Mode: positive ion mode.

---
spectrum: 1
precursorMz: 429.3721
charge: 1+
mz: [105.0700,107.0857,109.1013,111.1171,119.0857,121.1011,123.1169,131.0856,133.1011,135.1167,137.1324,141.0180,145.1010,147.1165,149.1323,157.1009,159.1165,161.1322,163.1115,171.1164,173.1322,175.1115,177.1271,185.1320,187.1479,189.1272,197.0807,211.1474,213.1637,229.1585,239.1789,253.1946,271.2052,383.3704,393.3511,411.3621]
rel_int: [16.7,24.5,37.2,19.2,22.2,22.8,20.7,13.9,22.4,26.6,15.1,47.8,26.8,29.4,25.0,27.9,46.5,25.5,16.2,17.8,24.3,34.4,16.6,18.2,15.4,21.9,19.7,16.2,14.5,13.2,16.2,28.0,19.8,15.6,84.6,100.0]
Low-mass fragments fit 173.1322 C13H17+, 171.1164 C13H15+, 163.1115 C11H15O+, 161.1322 C12H17+, 159.1165 C12H15+, 157.1009 C12H13+, 149.1323 C11H17+, 147.1165 C11H15+, 145.1010 C11H13+, 137.1324 C10H17+, 135.1167 C10H15+, 133.1011 C10H13+, 131.0856 C10H11+, 123.1169 C9H15+, 119.0857 C9H11+, 111.1171 C8H15+, 109.1013 C8H13+, 107.0857 C8H11+, 105.0700 C8H9+. Observed at 6.7 min.

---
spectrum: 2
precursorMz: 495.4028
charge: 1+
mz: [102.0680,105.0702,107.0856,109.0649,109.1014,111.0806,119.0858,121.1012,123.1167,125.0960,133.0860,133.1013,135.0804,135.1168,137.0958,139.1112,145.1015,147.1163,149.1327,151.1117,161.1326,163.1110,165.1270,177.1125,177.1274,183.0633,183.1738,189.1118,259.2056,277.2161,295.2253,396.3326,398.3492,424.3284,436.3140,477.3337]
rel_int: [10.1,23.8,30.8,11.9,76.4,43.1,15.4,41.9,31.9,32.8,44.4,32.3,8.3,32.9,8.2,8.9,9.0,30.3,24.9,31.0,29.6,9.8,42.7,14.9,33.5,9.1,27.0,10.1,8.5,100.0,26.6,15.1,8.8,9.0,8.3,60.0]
Low-mass fragments fit 161.1326 C12H17+, 151.1117 C10H15O+, 149.1327 C11H17+, 147.1163 C11H15+, 145.1015 C11H13+, 137.0958 C9H13O+, 135.1168 C10H15+, 135.0804 C9H11O+, 133.1013 C10H13+, 133.0860 C6H13O3+, 125.0960 C8H13O+, 123.1167 C9H15+, 119.0858 C9H11+, 111.0806 C7H11O+, 109.1014 C8H13+, 109.0649 C7H9O+, 107.0856 C8H11+, 105.0702 C8H9+. Possible markers: 133.0860 (polyethylene glycol unit). Observed at 6.8 min.

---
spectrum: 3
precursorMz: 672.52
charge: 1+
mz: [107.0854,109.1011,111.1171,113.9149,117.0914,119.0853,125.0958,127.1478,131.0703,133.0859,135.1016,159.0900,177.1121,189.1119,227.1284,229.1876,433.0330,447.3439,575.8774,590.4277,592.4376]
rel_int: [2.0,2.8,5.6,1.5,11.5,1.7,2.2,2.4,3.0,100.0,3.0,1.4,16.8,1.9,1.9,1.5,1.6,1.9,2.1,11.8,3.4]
Low-mass fragments fit 133.0859 C6H13O3+, 117.0914 C6H13O2+, 111.1171 C8H15+. Possible markers: 133.0859 (polyethylene glycol unit). Observed at 6.8 min.

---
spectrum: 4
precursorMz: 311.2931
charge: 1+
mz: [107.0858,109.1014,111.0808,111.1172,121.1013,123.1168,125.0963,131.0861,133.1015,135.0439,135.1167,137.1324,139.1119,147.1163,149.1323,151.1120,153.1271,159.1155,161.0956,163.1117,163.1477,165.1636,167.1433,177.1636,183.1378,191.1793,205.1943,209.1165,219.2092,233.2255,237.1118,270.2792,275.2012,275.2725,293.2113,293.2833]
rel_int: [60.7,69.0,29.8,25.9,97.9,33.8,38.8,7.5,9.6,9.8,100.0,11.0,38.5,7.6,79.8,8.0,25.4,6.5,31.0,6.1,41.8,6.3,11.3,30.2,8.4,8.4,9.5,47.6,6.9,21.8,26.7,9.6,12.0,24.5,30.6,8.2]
Low-mass fragments fit 167.1433 C11H19O+, 165.1636 C12H21+, 153.1271 C10H17O+, 139.1119 C9H15O+, 137.1324 C10H17+, 125.0963 C8H13O+, 123.1168 C9H15+, 111.1172 C8H15+, 111.0808 C7H11O+, 109.1014 C8H13+, 107.0858 C8H11+. Observed at 6.8 min.

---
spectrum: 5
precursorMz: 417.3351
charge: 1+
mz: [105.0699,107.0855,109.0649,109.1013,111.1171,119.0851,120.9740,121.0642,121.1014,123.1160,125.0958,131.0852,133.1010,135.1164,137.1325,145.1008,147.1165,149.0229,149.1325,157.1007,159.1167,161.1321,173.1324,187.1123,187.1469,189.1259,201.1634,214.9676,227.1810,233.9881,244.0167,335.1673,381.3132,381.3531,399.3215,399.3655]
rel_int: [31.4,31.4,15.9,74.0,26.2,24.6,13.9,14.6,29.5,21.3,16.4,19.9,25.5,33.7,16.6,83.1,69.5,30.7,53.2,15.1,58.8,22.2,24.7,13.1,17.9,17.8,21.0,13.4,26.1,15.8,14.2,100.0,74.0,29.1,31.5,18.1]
Low-mass fragments fit 173.1324 C13H17+, 161.1321 C12H17+, 159.1167 C12H15+, 157.1007 C12H13+, 149.1325 C11H17+, 147.1165 C11H15+, 145.1008 C11H13+, 137.1325 C10H17+, 135.1164 C10H15+, 133.1010 C10H13+, 131.0852 C10H11+, 119.0851 C9H11+, 111.1171 C8H15+, 109.1013 C8H13+, 109.0649 C7H9O+, 107.0855 C8H11+, 105.0699 C8H9+. Observed at 6.7 min.

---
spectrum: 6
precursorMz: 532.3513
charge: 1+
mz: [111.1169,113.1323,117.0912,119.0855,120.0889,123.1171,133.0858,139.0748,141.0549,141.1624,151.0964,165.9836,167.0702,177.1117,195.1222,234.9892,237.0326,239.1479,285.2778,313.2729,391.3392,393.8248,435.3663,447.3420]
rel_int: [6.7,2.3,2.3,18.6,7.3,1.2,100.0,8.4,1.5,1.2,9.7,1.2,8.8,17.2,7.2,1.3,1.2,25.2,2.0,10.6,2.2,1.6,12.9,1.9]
Low-mass fragments fit 133.0858 C6H13O3+, 119.0855 C9H11+, 111.1169 C8H15+. Possible markers: 133.0858 (polyethylene glycol unit). Observed at 6.7 min.

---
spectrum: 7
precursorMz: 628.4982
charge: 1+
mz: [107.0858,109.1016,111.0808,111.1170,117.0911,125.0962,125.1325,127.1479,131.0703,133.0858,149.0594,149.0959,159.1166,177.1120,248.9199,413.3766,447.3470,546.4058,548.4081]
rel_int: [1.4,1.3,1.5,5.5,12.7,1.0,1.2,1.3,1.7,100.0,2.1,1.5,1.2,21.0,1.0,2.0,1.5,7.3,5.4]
Low-mass fragments fit 133.0858 C6H13O3+, 117.0911 C6H13O2+, 111.1170 C8H15+. Possible markers: 133.0858 (polyethylene glycol unit). Observed at 6.8 min.

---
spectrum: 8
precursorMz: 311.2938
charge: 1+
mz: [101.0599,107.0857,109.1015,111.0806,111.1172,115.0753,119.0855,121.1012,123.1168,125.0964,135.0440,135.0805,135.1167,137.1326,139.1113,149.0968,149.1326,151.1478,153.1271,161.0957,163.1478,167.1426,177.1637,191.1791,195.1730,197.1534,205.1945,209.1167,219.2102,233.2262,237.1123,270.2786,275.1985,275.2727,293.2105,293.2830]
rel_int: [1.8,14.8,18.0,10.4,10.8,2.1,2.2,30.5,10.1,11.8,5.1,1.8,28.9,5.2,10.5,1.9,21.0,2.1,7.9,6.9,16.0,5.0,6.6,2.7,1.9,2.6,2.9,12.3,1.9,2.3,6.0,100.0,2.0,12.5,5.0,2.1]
Low-mass fragments fit 153.1271 C10H17O+, 137.1326 C10H17+, 125.0964 C8H13O+, 123.1168 C9H15+, 111.1172 C8H15+, 111.0806 C7H11O+, 109.1015 C8H13+, 107.0857 C8H11+. Observed at 6.7 min.

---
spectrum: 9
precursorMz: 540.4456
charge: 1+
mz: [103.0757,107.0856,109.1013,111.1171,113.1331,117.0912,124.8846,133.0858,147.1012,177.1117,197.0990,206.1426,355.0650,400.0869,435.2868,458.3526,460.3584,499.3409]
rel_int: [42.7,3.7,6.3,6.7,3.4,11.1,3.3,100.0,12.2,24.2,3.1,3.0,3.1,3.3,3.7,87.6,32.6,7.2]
Low-mass fragments fit 133.0858 C6H13O3+, 117.0912 C6H13O2+, 111.1171 C8H15+, 109.1013 C8H13+, 103.0757 C5H11O2+. Possible markers: 133.0858 (polyethylene glycol unit). Observed at 6.7 min.

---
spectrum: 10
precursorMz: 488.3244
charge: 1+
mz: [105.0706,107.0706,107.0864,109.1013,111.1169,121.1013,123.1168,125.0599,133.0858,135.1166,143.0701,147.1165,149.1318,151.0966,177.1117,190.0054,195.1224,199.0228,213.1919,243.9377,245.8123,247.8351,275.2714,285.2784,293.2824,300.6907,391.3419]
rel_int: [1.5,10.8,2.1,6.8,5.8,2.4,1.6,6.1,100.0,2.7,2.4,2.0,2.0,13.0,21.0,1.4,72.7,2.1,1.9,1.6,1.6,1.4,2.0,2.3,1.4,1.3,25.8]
Low-mass fragments fit 151.0966 C6H15O4+, 133.0858 C6H13O3+, 125.0599 C7H9O2+, 111.1169 C8H15+, 109.1013 C8H13+, 107.0706 C4H11O3+. Possible markers: 133.0858 (polyethylene glycol unit). Observed at 6.6 min.

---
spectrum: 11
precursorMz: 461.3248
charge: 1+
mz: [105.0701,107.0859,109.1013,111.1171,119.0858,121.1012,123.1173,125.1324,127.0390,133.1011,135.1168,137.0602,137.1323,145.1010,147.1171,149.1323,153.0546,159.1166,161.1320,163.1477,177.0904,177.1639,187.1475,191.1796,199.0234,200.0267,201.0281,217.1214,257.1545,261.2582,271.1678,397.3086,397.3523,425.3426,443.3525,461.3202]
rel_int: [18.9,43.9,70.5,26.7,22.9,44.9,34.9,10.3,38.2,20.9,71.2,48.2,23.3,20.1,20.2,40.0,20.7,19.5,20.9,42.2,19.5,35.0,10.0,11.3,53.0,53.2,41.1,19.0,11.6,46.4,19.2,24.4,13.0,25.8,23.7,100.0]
Low-mass fragments fit 163.1477 C12H19+, 161.1320 C12H17+, 159.1166 C12H15+, 153.0546 C8H9O3+, 149.1323 C11H17+, 147.1171 C11H15+, 145.1010 C11H13+, 137.1323 C10H17+, 137.0602 C8H9O2+, 135.1168 C10H15+, 133.1011 C10H13+, 127.0390 C6H7O3+, 125.1324 C9H17+, 123.1173 C9H15+, 119.0858 C9H11+, 111.1171 C8H15+, 109.1013 C8H13+, 107.0859 C8H11+, 105.0701 C8H9+. Observed at 6.8 min.

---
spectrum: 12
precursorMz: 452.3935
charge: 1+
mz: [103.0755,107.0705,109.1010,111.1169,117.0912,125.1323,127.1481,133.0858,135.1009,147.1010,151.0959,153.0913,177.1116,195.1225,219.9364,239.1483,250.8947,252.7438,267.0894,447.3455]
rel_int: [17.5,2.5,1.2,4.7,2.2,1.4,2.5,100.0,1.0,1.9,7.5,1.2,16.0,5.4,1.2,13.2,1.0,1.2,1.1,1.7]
Low-mass fragments fit 133.0858 C6H13O3+, 103.0755 C5H11O2+. Possible markers: 133.0858 (polyethylene glycol unit). Observed at 6.7 min.

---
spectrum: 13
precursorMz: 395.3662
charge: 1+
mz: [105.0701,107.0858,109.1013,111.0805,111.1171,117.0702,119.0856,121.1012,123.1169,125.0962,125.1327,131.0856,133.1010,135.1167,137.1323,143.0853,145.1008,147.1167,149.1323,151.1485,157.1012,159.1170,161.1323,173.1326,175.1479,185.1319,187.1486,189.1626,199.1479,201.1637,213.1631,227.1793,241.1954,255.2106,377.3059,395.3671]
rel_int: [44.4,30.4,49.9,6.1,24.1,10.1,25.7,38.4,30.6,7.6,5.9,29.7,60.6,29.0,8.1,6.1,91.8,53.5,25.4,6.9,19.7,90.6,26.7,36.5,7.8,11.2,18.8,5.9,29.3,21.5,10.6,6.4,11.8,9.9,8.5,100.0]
Low-mass fragments fit 173.1326 C13H17+, 161.1323 C12H17+, 159.1170 C12H15+, 157.1012 C12H13+, 151.1485 C11H19+, 149.1323 C11H17+, 147.1167 C11H15+, 145.1008 C11H13+, 143.0853 C11H11+, 137.1323 C10H17+, 135.1167 C10H15+, 133.1010 C10H13+, 131.0856 C10H11+, 125.1327 C9H17+, 125.0962 C8H13O+, 123.1169 C9H15+, 119.0856 C9H11+, 117.0702 C9H9+, 111.1171 C8H15+, 111.0805 C7H11O+, 109.1013 C8H13+, 107.0858 C8H11+, 105.0701 C8H9+. Observed at 6.8 min.

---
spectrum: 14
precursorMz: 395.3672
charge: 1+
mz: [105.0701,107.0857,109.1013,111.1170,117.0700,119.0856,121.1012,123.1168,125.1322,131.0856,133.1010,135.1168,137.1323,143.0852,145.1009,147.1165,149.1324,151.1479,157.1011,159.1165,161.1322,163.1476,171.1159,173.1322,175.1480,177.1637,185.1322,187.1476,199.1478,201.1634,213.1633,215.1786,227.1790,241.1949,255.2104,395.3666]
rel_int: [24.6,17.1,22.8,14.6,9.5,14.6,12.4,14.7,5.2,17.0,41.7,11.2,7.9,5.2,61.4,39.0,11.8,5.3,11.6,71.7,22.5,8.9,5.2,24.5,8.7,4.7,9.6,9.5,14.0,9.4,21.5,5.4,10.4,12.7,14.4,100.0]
Low-mass fragments fit 173.1322 C13H17+, 171.1159 C13H15+, 163.1476 C12H19+, 161.1322 C12H17+, 159.1165 C12H15+, 157.1011 C12H13+, 151.1479 C11H19+, 149.1324 C11H17+, 147.1165 C11H15+, 145.1009 C11H13+, 143.0852 C11H11+, 137.1323 C10H17+, 135.1168 C10H15+, 133.1010 C10H13+, 131.0856 C10H11+, 125.1322 C9H17+, 123.1168 C9H15+, 119.0856 C9H11+, 117.0700 C9H9+, 111.1170 C8H15+, 109.1013 C8H13+, 107.0857 C8H11+, 105.0701 C8H9+. Observed at 6.6 min.

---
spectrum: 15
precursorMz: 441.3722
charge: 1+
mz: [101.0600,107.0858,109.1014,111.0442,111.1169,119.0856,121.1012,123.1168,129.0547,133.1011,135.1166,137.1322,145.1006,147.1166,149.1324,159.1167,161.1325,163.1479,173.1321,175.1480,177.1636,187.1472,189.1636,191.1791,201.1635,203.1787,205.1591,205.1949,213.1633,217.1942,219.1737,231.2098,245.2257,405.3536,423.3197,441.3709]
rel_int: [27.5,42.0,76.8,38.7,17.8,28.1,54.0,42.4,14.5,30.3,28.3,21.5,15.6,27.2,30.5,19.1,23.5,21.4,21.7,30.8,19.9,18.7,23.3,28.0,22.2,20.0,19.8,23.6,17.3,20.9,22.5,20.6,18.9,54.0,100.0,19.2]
Low-mass fragments fit 173.1321 C13H17+, 163.1479 C12H19+, 161.1325 C12H17+, 159.1167 C12H15+, 149.1324 C11H17+, 147.1166 C11H15+, 145.1006 C11H13+, 137.1322 C10H17+, 135.1166 C10H15+, 133.1011 C10H13+, 129.0547 C6H9O3+, 123.1168 C9H15+, 119.0856 C9H11+, 111.1169 C8H15+, 111.0442 C6H7O2+, 109.1014 C8H13+, 107.0858 C8H11+, 101.0600 C5H9O2+. Observed at 6.8 min.

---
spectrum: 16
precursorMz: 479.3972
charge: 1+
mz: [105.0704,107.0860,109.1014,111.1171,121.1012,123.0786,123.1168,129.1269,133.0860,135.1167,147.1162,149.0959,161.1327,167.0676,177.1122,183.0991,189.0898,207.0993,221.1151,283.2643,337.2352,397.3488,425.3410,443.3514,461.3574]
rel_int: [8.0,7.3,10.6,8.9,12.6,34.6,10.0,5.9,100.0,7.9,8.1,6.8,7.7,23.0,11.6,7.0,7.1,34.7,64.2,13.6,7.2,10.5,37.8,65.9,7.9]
Low-mass fragments fit 161.1327 C12H17+, 149.0959 C10H13O+, 147.1162 C11H15+, 135.1167 C10H15+, 133.0860 C6H13O3+, 123.1168 C9H15+, 111.1171 C8H15+, 109.1014 C8H13+, 107.0860 C8H11+, 105.0704 C8H9+. Possible markers: 133.0860 (polyethylene glycol unit). Observed at 6.7 min.

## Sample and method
Listed for the study as a whole: Homo sapiens, Felis catus
Acquired on: qExactive
Study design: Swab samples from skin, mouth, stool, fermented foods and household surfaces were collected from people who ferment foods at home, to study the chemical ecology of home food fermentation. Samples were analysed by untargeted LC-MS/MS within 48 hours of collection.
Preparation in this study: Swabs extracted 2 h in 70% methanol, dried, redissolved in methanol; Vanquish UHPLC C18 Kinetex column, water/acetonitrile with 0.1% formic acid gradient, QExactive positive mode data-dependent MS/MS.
Sample: extract: 70% methanol swab extract; method: C18 reversed phase, positive mode, QExactive, data-dependent MS/MS
Project: Fermentation Festival Samples GNPS
Accession: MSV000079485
